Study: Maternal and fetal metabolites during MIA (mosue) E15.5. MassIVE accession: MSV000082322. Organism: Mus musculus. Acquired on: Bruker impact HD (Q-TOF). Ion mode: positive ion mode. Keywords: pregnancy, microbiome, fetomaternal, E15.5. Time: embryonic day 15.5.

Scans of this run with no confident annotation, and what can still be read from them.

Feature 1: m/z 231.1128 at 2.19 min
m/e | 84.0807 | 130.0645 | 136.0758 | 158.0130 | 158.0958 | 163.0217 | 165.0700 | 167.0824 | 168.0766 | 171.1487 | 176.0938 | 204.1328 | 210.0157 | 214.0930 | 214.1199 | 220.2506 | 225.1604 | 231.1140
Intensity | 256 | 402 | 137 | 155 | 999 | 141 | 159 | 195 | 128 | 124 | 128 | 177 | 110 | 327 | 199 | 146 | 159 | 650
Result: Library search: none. Formula: undetermined. By mass alone: 165.0700 C13H9+, 158.0958 C11H12N+, 136.0758 C8H10NO+, 130.0645 C9H8N+, 84.0807 C5H10N+.

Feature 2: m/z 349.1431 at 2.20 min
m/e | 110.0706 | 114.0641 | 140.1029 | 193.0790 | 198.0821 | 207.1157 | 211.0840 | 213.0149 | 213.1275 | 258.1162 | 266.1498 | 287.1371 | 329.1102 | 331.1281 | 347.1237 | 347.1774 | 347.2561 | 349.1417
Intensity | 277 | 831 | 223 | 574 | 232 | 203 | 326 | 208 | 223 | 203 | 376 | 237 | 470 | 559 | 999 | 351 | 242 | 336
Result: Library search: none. Formula: undetermined. By mass alone: 110.0706 C5H8N3+.

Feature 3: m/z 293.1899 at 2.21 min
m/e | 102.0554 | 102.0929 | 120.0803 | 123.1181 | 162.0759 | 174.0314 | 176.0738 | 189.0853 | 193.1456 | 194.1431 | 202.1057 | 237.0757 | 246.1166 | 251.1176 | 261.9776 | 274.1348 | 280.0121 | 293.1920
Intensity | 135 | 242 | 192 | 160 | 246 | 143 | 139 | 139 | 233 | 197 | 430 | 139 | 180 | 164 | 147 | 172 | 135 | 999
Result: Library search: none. Formula: undetermined. By mass alone: 102.0554 C4H8NO2+.

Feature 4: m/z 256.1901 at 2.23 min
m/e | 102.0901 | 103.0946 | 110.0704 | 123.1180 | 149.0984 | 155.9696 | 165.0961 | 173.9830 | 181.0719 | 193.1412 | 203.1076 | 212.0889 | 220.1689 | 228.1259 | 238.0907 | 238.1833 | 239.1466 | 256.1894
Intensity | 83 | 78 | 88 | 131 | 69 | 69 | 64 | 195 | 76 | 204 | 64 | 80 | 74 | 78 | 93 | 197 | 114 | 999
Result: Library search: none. Formula: undetermined. Neutral losses: 2 H2O to 220.1689.

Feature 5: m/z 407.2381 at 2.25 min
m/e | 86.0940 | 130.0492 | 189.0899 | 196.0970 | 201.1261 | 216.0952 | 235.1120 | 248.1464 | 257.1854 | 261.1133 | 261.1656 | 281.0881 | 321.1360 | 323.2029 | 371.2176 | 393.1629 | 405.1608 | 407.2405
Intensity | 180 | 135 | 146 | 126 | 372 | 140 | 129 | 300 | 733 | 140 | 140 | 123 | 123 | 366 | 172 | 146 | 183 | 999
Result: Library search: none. Formula: undetermined. Neutral losses: 2 H2O to 371.2176. By mass alone: 130.0492 C5H8NO3+.

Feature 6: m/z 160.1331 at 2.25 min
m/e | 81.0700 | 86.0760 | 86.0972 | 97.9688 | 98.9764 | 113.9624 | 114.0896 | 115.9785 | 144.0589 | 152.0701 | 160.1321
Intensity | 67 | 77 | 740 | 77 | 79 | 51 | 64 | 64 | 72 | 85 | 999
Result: Tentative composition C8H18NO2+. This scan alone may not settle the call. Confidence 0.87.
Peak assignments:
- 160.1321: precursor
- 86.0972: C5H12N+ loss of C3H6O2
- 81.0700: C6H9+ loss of C2H9NO2

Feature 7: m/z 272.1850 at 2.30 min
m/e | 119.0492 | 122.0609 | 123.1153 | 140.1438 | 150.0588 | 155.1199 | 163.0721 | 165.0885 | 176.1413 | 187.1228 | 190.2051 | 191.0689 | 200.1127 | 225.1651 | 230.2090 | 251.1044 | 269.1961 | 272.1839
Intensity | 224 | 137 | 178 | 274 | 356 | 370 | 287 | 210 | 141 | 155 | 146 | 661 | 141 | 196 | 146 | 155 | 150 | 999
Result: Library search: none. Formula: undetermined. Neutral losses: C5H8O4 to 140.1438.

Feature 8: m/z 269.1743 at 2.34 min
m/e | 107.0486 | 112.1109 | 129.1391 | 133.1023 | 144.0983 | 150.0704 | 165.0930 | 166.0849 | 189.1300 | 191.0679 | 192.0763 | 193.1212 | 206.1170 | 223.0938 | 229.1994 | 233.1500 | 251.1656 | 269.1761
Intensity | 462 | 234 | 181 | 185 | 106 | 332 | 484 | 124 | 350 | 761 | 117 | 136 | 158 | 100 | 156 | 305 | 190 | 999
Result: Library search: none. Formula: undetermined. By mass alone: 107.0486 C7H7O+.
